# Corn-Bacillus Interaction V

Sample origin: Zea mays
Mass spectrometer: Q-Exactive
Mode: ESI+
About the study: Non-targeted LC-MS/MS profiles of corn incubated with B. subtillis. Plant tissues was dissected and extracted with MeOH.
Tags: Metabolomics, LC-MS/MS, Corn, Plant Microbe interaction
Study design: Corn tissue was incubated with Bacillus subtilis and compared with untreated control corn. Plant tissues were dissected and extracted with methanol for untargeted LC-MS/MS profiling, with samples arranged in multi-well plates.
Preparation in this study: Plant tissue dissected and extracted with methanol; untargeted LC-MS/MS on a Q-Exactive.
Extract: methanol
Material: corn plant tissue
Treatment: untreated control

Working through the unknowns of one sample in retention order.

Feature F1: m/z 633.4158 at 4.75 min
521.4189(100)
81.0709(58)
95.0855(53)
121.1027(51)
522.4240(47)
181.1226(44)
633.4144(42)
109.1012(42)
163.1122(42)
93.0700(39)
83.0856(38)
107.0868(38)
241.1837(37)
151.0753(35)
Low-mass fragments fit 163.1122 C11H15O+, 109.1012 C8H13+, 95.0855 C7H11+, 93.0700 C7H9+, 83.0856 C6H11+.

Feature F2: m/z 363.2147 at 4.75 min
363.2145(100) [precursor]
137.0574(4) [C6H10NaO2+]
235.1304(4) [C12H20NaO3+ loss of C7H12O2]
105.0699(2) [C8H9+]
249.1460(2) [C13H22NaO3+ loss of C6H10O2]
344.2219(2)
122.0979(1)
265.1454(1)
345.2306(1)
149.0255(1)
107.0868(1)
81.0707(1) [C6H9+]
236.1370(1)
163.1138(1)
Ion C19H32NaO5+, likely [M+Na]+ of C19H32O5; structure open.

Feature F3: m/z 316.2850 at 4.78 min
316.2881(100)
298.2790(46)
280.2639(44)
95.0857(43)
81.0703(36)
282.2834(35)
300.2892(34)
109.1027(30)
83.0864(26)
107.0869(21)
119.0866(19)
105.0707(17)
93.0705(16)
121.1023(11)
Mass differences fit 2 H2O to 280.2639. Low-mass fragments fit 105.0707 C8H9+, 95.0857 C7H11+, 93.0705 C7H9+, 83.0864 C6H11+, 81.0703 C6H9+.
